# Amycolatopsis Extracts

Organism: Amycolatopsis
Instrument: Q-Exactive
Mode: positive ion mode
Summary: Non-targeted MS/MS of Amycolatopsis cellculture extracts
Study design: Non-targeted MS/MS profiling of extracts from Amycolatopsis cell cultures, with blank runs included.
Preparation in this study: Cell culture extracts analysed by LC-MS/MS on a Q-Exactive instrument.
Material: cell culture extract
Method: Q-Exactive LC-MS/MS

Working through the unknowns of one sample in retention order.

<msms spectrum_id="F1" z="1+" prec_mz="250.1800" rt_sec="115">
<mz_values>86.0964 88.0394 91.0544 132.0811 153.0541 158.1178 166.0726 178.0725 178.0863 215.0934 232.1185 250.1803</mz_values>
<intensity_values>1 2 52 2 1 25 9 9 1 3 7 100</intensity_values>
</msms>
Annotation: Ion C15H24NO2+, likely [M]+ of C15H24NO2; structure open.
Peak formulas, by exact mass: 250.1803: C15H24NO2+ precursor; 158.1178: C8H16NO2+; 91.0544: C7H7+
Structure candidates for C15H24NO2 [M]+, most likely first: 0.16 C[N+](C)(CCCCCC(=O)O)Cc1ccccc1 (in silico); 0.84 none of these

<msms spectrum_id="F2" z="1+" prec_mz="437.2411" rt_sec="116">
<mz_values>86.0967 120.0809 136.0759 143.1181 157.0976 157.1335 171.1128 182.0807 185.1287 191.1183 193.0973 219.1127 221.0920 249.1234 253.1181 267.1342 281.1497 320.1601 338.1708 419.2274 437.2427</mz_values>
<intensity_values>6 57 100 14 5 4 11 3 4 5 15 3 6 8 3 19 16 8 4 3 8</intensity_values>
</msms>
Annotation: Best ion formula, uncertain: C21H33N4O6+.
Peak formulas, by exact mass: 437.2427: C21H33N4O6+ precursor; 320.1601: C16H22N3O4+; 281.1497: C14H21N2O4+; 267.1342: C13H19N2O4+; 249.1234: C13H17N2O3+; 221.0920: C11H13N2O3+; 193.0973: C10H13N2O2+; 191.1183: C11H15N2O+; 171.1128: C8H15N2O2+; 157.0976: C7H13N2O2+; 143.1181: C7H15N2O+; 136.0759: C8H10NO+; 120.0809: C8H10N+; 86.0967: C5H12N+

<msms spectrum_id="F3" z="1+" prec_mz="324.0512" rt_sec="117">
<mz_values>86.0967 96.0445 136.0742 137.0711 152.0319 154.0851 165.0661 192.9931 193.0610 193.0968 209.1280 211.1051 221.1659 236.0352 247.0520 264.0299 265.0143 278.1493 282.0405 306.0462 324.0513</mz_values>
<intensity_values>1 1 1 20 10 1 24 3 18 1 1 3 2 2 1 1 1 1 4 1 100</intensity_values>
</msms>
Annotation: The ion is C12H15NNaO6S+. Another ion of the same compound would help confirm this.

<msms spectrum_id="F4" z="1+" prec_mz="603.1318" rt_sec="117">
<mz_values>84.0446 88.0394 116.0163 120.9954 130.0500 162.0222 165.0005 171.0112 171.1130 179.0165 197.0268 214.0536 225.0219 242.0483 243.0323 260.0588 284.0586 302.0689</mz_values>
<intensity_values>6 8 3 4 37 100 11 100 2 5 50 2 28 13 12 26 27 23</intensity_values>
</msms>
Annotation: Small ions: 130.0500 C5H8NO3+, 88.0394 C3H6NO2+, 84.0446 C4H6NO+.

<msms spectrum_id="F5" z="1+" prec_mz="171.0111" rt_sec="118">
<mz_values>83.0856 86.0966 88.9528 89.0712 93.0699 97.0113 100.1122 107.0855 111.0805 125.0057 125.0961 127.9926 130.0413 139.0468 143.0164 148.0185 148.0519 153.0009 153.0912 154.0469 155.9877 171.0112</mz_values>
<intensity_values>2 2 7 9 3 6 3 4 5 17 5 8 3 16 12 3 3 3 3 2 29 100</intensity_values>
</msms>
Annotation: Ion C7H7O3S+, likely [M+H]+ of C7H6O3S; structure open.
Peak formulas, by exact mass: 171.0112: C7H7O3S+ precursor; 155.9877: C6H4O3S+•; 153.0009: C7H5O2S+; 143.0164: C6H7O2S+; 127.9926: C5H4O2S+•; 125.0057: C6H5OS+; 97.0113: C5H5S+

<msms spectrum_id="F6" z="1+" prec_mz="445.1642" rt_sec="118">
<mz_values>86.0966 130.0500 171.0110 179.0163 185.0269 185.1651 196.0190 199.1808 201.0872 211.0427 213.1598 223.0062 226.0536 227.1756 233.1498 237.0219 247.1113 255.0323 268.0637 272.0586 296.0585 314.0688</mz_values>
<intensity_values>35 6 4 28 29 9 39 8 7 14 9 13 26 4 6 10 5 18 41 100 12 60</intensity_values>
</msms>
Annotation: Ion C19H29N2O8S+, likely [M+H]+ of C19H28N2O8S; structure open. Class: Carboxylic acids and derivatives.
Peak formulas, by exact mass: 314.0688: C13H16NO6S+; 296.0585: C13H14NO5S+; 272.0586: C11H14NO5S+; 268.0637: C12H14NO4S+; 255.0323: C11H11O5S+; 237.0219: C11H9O4S+; 233.1498: C10H21N2O4+; 227.1756: C12H23N2O2+; 226.0536: C10H12NO3S+; 223.0062: C10H7O4S+; 213.1598: C11H21N2O2+; 211.0427: C10H11O3S+; 201.0872: C8H13N2O4+; 199.1808: C11H23N2O+; 196.0190: C9H8O3S+•; 185.1651: C10H21N2O+; 185.0269: C8H9O3S+; 179.0163: C9H7O2S+; 130.0500: C5H8NO3+; 86.0966: C5H12N+

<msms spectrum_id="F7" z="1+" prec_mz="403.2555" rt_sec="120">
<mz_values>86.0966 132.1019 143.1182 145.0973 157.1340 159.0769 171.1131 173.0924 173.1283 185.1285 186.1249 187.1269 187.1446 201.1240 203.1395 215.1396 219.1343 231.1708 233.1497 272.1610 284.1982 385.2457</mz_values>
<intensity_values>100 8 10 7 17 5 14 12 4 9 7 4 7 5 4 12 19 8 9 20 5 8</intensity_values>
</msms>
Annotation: Best ion formula, uncertain: C18H35N4O6+.
Peak formulas, by exact mass: 385.2457: C18H33N4O5+; 272.1610: C12H22N3O4+; 233.1497: C10H21N2O4+; 231.1708: C11H23N2O3+; 219.1343: C9H19N2O4+; 215.1396: C10H19N2O3+; 201.1240: C9H17N2O3+; 187.1446: C9H19N2O2+; 185.1285: C9H17N2O2+; 173.0924: C7H13N2O3+; 171.1131: C8H15N2O2+; 159.0769: C6H11N2O3+; 157.1340: C8H17N2O+; 145.0973: C6H13N2O2+; 143.1182: C7H15N2O+; 132.1019: C6H14NO2+; 86.0966: C5H12N+

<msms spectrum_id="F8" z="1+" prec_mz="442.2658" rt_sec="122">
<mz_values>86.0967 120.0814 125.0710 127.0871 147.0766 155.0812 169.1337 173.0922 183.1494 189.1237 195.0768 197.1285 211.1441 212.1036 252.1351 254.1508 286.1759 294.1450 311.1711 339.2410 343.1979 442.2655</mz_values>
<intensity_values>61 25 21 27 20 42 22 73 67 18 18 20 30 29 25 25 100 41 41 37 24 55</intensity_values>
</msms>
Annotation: Best ion formula, uncertain: C20H36N5O6+.
Peak formulas, by exact mass: 442.2655: C20H36N5O6+ precursor; 343.1979: C15H27N4O5+; 311.1711: C14H23N4O4+; 294.1450: C14H20N3O4+; 286.1759: C13H24N3O4+; 254.1508: C12H20N3O3+; 252.1351: C12H18N3O3+; 212.1036: C9H14N3O3+; 211.1441: C11H19N2O2+; 197.1285: C10H17N2O2+; 195.0768: C9H11N2O3+; 189.1237: C8H17N2O3+; 183.1494: C10H19N2O+; 173.0922: C7H13N2O3+; 169.1337: C9H17N2O+; 155.0812: C7H11N2O2+; 147.0766: C5H11N2O3+; 127.0871: C6H11N2O+; 125.0710: C6H9N2O+; 120.0814: C8H10N+; 86.0967: C5H12N+

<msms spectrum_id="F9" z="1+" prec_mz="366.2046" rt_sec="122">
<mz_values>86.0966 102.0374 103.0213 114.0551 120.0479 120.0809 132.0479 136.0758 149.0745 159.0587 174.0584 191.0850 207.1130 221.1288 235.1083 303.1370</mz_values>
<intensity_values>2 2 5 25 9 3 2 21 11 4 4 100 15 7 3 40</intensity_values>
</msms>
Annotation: [M+H]+ of C18H27N3O5; a weak lead is Phe-Leu-Ser, CC(C)CC(NC(=O)C(N)Cc1ccccc1)C(=O)NC(CO)C(=O)O or something close to it. Class: Polypeptides. A better scan would help confirm this.
Peak formulas, by exact mass: 221.1288: C12H17N2O2+; 207.1130: C11H15N2O2+; 191.0850: C15H11+; 136.0758: C8H10NO+; 114.0551: C5H8NO2+
Structure candidates for C18H27N3O5 [M+H]+, most likely first: 0.14 Phe-Ile-Ser, CCC(C)C(NC(=O)C(N)Cc1ccccc1)C(=O)NC(CO)C(=O)O; 0.13 Phe-Leu-Ser, CC(C)CC(NC(=O)C(N)Cc1ccccc1)C(=O)NC(CO)C(=O)O; 0.73 none of these

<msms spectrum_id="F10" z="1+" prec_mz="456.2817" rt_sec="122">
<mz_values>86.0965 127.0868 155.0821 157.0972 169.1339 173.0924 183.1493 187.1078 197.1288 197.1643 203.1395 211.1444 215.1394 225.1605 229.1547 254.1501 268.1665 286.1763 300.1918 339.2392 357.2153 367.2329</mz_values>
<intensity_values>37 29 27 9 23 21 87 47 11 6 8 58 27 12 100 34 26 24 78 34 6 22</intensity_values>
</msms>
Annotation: Best ion formula, uncertain: C21H38N5O6+.
Peak formulas, by exact mass: 367.2329: C18H31N4O4+; 339.2392: C17H31N4O3+; 300.1918: C14H26N3O4+; 286.1763: C13H24N3O4+; 268.1665: C13H22N3O3+; 254.1501: C12H20N3O3+; 229.1547: C11H21N2O3+; 225.1605: C12H21N2O2+; 215.1394: C10H19N2O3+; 211.1444: C11H19N2O2+; 203.1395: C9H19N2O3+; 197.1643: C11H21N2O+; 197.1288: C10H17N2O2+; 187.1078: C8H15N2O3+; 183.1493: C10H19N2O+; 173.0924: C7H13N2O3+; 169.1339: C9H17N2O+; 157.0972: C7H13N2O2+; 155.0821: C7H11N2O2+; 127.0868: C6H11N2O+; 86.0965: C5H12N+

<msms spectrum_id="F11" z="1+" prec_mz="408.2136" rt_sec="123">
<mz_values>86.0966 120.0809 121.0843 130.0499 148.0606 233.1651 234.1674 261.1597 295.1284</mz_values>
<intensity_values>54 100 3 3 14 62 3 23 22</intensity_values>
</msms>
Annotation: Ion C20H30N3O6+, likely [M+H]+ of C20H29N3O6; structure open. Class: Polypeptides.
Peak formulas, by exact mass: 295.1284: C14H19N2O5+; 261.1597: C15H21N2O2+; 233.1651: C14H21N2O+; 148.0606: C5H10NO4+; 120.0809: C8H10N+; 86.0966: C5H12N+
Structure candidates for C20H29N3O6 [M+H]+, most likely first: 0.28 Leu-Phe-Glu, CC(C)CC(N)C(=O)NC(Cc1ccccc1)C(=O)NC(CCC(=O)O)C(=O)O; 0.17 Ile-Phe-Glu, CCC(C)C(N)C(=O)NC(Cc1ccccc1)C(=O)NC(CCC(=O)O)C(=O)O; 0.55 none of these

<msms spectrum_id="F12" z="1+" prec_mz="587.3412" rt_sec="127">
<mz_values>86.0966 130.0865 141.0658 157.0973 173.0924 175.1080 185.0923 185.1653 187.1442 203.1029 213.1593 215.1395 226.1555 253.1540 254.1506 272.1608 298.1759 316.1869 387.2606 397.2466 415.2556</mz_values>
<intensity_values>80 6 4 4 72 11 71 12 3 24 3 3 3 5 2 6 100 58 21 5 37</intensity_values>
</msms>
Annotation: Best ion formula, uncertain: C26H47N6O9+.
Peak formulas, by exact mass: 415.2556: C19H35N4O6+; 387.2606: C18H35N4O5+; 316.1869: C14H26N3O5+; 298.1759: C14H24N3O4+; 272.1608: C12H22N3O4+; 253.1540: C13H21N2O3+; 203.1029: C8H15N2O4+; 185.1653: C10H21N2O+; 185.0923: C8H13N2O3+; 175.1080: C7H15N2O3+; 173.0924: C7H13N2O3+; 130.0865: C6H12NO2+; 86.0966: C5H12N+
Structure candidates for C26H46N6O9 [M+H]+, most likely first: 0.08 CCC(C)C(NC(=O)C(NC(=O)C(N)C(C)O)C(C)O)C(=O)NCC(=O)N1CCCC1C(=O)NC(C(=O)O)C(C)C (in silico); 0.04 CC(C)CC(N)C(=O)NCC(=O)NC(C(=O)N1CCCC1C(=O)NC(C(=O)NC(C(=O)O)C(C)C)C(C)O)C(C)O (in silico); 0.88 none of these

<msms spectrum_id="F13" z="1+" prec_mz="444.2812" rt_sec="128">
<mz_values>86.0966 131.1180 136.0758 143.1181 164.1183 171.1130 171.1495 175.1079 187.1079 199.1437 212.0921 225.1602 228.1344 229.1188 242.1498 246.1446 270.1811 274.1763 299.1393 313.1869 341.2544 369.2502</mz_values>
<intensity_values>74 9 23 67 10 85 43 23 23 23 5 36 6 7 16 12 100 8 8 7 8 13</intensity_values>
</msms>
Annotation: Best ion formula, uncertain: C20H38N5O6+.
Peak formulas, by exact mass: 369.2502: C18H33N4O4+; 341.2544: C17H33N4O3+; 313.1869: C14H25N4O4+; 274.1763: C12H24N3O4+; 270.1811: C13H24N3O3+; 246.1446: C10H20N3O4+; 242.1498: C11H20N3O3+; 229.1188: C10H17N2O4+; 228.1344: C10H18N3O3+; 225.1602: C12H21N2O2+; 199.1437: C10H19N2O2+; 187.1079: C8H15N2O3+; 175.1079: C7H15N2O3+; 171.1495: C9H19N2O+; 171.1130: C8H15N2O2+; 164.1183: C9H14N3+; 143.1181: C7H15N2O+; 136.0758: C8H10NO+; 131.1180: C6H15N2O+; 86.0966: C5H12N+

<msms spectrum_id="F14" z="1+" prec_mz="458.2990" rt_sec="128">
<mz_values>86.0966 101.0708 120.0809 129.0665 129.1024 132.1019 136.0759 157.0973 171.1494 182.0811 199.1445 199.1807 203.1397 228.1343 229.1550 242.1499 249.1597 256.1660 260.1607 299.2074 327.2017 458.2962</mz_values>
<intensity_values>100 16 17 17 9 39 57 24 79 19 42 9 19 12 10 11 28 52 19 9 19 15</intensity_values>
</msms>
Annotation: Small ions: 171.1494 C9H19N2O+, 157.0973 C7H13N2O2+, 136.0759 C8H10NO+, 129.1024 C6H13N2O+, 120.0809 C8H10N+, 101.0708 C4H9N2O+, 86.0966 C5H12N+. Possible markers: 136.0759 (tyrosine immonium), 120.0809 (phenylalanine immonium), 86.0966 (leucine or isoleucine immonium).

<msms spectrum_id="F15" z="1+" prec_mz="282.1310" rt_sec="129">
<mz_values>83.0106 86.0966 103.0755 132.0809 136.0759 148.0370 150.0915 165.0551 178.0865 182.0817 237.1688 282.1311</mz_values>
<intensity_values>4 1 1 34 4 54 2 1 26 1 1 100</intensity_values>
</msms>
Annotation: Best ion formula, uncertain: C12H21NNaO5+.
Peak formulas, by exact mass: 282.1311: C12H21NNaO5+ precursor; 178.0865: C10H12NO2+; 148.0370: C6H7NNaO2+; 136.0759: C8H10NO+; 132.0809: C9H10N+; 83.0106: C2H4NaO2+
